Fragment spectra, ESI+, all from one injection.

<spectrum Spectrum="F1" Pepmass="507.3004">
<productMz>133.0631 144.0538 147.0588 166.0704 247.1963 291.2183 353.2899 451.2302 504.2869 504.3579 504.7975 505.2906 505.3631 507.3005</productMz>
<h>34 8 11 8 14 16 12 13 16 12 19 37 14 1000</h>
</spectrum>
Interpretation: Unknown. RT = 319 s

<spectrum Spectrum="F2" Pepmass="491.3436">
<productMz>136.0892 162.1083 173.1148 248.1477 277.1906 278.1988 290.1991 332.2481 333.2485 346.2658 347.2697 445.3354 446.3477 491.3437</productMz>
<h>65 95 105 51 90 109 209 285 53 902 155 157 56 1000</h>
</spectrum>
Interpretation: Neutral losses: CH2O2 to 445.3354. RT = 327 s

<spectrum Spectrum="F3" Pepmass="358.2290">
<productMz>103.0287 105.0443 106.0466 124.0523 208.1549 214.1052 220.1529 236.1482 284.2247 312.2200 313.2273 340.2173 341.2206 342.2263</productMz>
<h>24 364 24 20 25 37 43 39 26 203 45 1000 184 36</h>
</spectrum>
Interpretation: Neutral losses: H2O to 340.2173. Low-mass fragments fit 105.0443 C6H5N2+. RT = 268 s

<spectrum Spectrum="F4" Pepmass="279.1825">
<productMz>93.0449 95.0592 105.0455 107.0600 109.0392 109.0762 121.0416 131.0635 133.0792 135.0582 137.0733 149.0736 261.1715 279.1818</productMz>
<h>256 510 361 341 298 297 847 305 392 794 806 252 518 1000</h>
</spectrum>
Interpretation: Neutral losses: H2O to 261.1715. Low-mass fragments fit 109.0762 C6H9N2+, 109.0392 C5H5N2O+, 107.0600 C6H7N2+, 93.0449 C5H5N2+. RT = 310 s

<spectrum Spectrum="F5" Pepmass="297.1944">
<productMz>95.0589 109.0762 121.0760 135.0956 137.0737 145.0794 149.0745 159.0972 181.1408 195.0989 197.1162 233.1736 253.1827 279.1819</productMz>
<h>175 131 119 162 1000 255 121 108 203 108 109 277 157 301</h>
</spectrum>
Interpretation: Neutral losses: H2O to 279.1819. Low-mass fragments fit 121.0760 C7H9N2+, 109.0762 C6H9N2+. RT = 267 s

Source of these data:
Study organism: Several mushrooms species
Mass spectrometer: impact HD
Setting: wild collected, mushroom festival, rural
Material: mushroom fruiting body tissue
Extract: methanol
Project: Mount Pisgah Mushrooms 2019 Samples
MassIVE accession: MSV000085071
